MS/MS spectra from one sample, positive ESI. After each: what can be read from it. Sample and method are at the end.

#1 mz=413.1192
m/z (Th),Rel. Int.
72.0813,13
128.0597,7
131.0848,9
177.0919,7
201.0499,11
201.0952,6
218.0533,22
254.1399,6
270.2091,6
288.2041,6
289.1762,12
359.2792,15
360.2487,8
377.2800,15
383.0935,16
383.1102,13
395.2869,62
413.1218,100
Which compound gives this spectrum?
Ion formula C20H22NaO8+; adduct and structure open. This ion alone may not settle the call. Eluted at 14.2 min.

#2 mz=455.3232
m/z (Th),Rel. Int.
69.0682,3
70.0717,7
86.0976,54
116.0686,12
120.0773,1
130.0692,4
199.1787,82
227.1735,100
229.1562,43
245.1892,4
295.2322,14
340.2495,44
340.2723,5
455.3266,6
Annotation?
C23H43N4O5+; most likely C23H42N4O5 as [M+H]+. No structure assigned. Eluted at 14.2 min.

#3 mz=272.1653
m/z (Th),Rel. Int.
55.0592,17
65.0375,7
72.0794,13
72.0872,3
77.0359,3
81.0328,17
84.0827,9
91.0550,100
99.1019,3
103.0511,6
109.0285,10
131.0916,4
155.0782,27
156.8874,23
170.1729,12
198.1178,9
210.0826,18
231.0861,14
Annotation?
By mass alone: 91.0550 C7H7+. Tentative formulas, best first: C17H22NO2+ 0.24. Eluted at 14.2 min.

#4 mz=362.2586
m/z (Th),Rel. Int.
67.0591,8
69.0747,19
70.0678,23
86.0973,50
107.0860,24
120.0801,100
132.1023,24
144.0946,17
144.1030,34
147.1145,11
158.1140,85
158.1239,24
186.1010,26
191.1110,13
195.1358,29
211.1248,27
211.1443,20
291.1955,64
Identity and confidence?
By mass alone: 144.1030 C7H14NO2+, 107.0860 C8H11+, 86.0973 C5H12N+. Eluted at 14.3 min.

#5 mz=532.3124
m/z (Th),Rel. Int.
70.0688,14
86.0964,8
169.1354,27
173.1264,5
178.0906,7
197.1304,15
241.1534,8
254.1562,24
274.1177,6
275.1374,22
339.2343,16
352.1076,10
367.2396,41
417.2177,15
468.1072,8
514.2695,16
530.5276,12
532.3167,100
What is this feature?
By mass alone: 86.0964 C5H12N+. Eluted at 14.3 min.

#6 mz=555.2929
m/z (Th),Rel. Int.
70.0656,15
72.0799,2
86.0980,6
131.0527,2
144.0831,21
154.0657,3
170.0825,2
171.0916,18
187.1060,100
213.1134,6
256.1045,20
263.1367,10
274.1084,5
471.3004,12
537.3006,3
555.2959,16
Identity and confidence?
By mass alone: 171.0916 C11H11N2+, 70.0656 C4H8N+. Eluted at 14.3 min.

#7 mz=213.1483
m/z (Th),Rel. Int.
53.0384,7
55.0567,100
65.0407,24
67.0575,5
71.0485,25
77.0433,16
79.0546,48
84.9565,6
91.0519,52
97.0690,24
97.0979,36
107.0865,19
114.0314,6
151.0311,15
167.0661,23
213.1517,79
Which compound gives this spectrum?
By mass alone: 107.0865 C8H11+, 79.0546 C6H7+, 53.0384 C4H5+. Eluted at 14.3 min.

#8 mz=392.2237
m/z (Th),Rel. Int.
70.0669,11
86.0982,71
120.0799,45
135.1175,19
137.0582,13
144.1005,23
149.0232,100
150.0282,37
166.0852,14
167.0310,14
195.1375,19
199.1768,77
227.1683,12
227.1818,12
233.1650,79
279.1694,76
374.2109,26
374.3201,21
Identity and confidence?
Ion formula probably C22H34NO3S+. This spectrum alone may not be enough to confirm it. Some main peaks are unassigned, so the spectrum may be mixed. Eluted at 14.3 min.

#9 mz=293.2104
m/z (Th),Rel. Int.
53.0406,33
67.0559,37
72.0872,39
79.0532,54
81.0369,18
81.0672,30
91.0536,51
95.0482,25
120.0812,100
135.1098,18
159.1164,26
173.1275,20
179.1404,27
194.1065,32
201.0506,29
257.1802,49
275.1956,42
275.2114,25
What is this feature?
Unknown. Eluted at 14.3 min.

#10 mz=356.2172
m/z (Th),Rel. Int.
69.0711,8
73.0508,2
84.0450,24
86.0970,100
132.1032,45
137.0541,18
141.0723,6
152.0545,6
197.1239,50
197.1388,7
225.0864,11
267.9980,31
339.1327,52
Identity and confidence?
By mass alone: 132.1032 C6H14NO2+, 86.0970 C5H12N+, 84.0450 C4H6NO+, 69.0711 C5H9+. Eluted at 14.3 min.

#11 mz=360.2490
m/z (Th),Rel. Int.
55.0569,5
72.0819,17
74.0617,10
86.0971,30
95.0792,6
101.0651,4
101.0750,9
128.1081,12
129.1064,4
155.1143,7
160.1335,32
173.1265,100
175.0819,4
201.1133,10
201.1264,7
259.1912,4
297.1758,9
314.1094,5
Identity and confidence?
By mass alone: 128.1081 C7H14NO+, 86.0971 C5H12N+, 72.0819 C4H10N+. Eluted at 14.4 min.

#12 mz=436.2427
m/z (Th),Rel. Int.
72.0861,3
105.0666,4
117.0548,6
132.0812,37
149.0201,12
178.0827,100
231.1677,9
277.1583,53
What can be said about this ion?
By mass alone: 132.0812 C9H10N+, 117.0548 C5H9O3+. Tentative formulas, best first: C22H34N3O6+ 0.25. Eluted at 14.4 min.

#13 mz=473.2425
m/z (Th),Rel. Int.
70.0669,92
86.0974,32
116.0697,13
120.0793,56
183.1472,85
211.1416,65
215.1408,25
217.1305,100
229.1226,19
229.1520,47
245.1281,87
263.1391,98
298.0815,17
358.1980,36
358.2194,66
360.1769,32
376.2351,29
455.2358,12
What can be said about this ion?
Losses from the precursor: H2O to 455.2358. By mass alone: 116.0697 C5H10NO2+, 86.0974 C5H12N+. Eluted at 14.4 min.

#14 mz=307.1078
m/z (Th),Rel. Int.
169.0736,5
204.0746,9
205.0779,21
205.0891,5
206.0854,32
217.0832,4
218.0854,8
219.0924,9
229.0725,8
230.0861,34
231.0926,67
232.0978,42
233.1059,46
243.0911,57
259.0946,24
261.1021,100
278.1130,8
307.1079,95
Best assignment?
C18H15N2O3+; most likely C18H14N2O3 as [M+H]+. No structure assigned. Estimated probability 0.83. Eluted at 14.4 min.
Peaks:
307.1079 = precursor
261.1021 = C17H13N2O+ loss of CH2O2
243.0911 = C17H11N2+ loss of CH2O2 + H2O
233.1059 = C16H13N2+ loss of C2H2O3
231.0926 = C16H11N2+ loss of C2H4O3
219.0924 = C15H11N2+ loss of C3H4O3
206.0854 = C14H10N2+•

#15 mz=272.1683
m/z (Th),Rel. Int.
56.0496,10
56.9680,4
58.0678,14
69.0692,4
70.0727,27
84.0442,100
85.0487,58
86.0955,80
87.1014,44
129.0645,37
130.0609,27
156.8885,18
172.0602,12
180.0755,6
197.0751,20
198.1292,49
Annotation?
Ion formula probably C13H23N2O4+. What was isolated is the M+1 isotope of that ion. Eluted at 14.4 min.

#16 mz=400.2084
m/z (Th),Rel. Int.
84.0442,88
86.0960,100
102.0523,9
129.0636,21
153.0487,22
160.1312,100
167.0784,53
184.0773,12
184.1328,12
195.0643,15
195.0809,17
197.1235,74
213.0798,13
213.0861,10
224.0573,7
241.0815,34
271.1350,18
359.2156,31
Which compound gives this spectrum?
By mass alone: 86.0960 C5H12N+, 84.0442 C4H6NO+. Eluted at 14.4 min.

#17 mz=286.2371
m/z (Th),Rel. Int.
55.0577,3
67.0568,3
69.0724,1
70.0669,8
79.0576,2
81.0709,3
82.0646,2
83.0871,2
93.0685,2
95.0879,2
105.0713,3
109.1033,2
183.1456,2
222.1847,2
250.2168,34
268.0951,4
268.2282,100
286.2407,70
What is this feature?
Losses from the precursor: H2O to 268.2282, 2 H2O to 250.2168. Tentative formulas, best first: C16H32NO3+ 0.96. If right, neutral C16H31NO3, [M+H]+. If C16H32NO3+: peaks explained: 268.2282 C16H30NO2+, 250.2168 C16H28NO+. Eluted at 14.4 min.

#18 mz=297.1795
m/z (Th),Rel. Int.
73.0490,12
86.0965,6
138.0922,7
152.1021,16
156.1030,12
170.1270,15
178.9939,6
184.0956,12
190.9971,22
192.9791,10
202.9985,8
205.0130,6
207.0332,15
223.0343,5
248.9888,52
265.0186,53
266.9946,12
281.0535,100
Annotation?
By mass alone: 156.1030 C8H14NO2+, 138.0922 C8H12NO+, 86.0965 C5H12N+. Eluted at 14.4 min.

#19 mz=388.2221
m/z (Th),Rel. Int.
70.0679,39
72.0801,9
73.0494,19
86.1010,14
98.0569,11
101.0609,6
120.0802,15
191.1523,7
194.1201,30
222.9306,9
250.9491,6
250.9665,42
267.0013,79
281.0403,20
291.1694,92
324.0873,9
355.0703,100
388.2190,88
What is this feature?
By mass alone: 101.0609 C5H9O2+, 72.0801 C4H10N+. Eluted at 14.4 min.

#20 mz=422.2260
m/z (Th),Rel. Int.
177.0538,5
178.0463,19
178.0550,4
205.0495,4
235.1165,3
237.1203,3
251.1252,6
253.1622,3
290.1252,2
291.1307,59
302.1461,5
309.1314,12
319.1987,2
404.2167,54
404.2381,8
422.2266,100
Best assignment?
Ion formula probably C19H33N3NaO6+. Estimated probability 0.55. Eluted at 14.4 min.
Peaks:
422.2266 = precursor
404.2167 = C19H31N3NaO5+ loss of H2O
302.1461 = C14H21N3NaO3+ loss of C5H12O3
291.1307 = C13H20N2NaO4+ loss of C6H13NO2
237.1203 = C10H18N2NaO3+ loss of C9H15NO3
205.0495 = C11H9O4+
178.0463 = C4H8N3O5+

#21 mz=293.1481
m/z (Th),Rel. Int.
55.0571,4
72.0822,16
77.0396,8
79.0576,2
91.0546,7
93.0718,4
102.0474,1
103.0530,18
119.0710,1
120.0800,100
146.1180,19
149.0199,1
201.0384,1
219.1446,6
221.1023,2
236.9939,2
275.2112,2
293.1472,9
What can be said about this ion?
C13H22N2NaO4+; most likely C13H22N2O4 as [M+Na]+. No structure assigned. Likely class: Carboxylic acids and derivatives. This ion alone may not settle the call. Estimated probability 0.81. Eluted at 14.4 min.
Peaks:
293.1472 = precursor
146.1180 = C7H16NO2+ loss of C6H6NNaO2
120.0800 = C8H10N+ loss of C5H12NNaO4
91.0546 = C7H7+
77.0396 = C6H5+

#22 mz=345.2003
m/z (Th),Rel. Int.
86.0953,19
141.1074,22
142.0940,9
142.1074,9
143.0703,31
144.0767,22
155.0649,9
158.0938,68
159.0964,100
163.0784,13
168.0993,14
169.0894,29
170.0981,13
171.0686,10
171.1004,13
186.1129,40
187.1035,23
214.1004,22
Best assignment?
C19H26N3O3+; most likely C19H25N3O3 as [M+H]+. No structure assigned. What was isolated is the M+1 isotope of that ion. Estimated probability 0.88. Eluted at 14.4 min.

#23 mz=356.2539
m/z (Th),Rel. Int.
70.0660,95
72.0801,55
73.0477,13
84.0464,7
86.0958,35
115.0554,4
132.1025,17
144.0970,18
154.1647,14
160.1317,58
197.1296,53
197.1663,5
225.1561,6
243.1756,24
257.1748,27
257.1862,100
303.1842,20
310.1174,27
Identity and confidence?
Ion formula probably C18H34N3O4+. Estimated probability 0.68. Eluted at 14.5 min.
Possible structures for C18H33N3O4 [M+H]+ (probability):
CC(C)C(N)C(=O)NCC1CCC(C(=O)NC(C(=O)O)C(C)C)CC1 (0.10)
none of these (0.90)
Peaks:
257.1862 = C13H25N2O3+ loss of C5H9NO
257.1748 = C14H25O4+ loss of C4H9N3
243.1756 = C17H23O+ loss of CH11N3O3
197.1663 = C11H21N2O+ loss of C7H13NO3
197.1296 = C10H17N2O2+ loss of C8H17NO2
132.1025 = C6H14NO2+
115.0554 = C9H7+
86.0958 = C5H12N+
72.0801 = C4H10N+
70.0660 = C4H8N+

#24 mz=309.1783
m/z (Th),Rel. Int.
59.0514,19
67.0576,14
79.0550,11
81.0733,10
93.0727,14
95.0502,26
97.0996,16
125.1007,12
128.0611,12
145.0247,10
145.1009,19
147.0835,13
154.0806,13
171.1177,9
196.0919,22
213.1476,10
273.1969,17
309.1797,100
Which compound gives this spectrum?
By mass alone: 95.0502 C6H7O+, 79.0550 C6H7+. Eluted at 14.5 min.

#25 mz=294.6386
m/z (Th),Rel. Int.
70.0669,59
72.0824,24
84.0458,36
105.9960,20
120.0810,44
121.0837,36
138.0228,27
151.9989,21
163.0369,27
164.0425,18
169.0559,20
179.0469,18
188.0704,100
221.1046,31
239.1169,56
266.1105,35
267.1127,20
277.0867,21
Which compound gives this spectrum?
Unknown. Eluted at 14.5 min.

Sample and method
Source given for the study: vinegar
MS platform: Agilent 5977B,  TripleTOF5600
This injection: material: commercial vinegar
Project: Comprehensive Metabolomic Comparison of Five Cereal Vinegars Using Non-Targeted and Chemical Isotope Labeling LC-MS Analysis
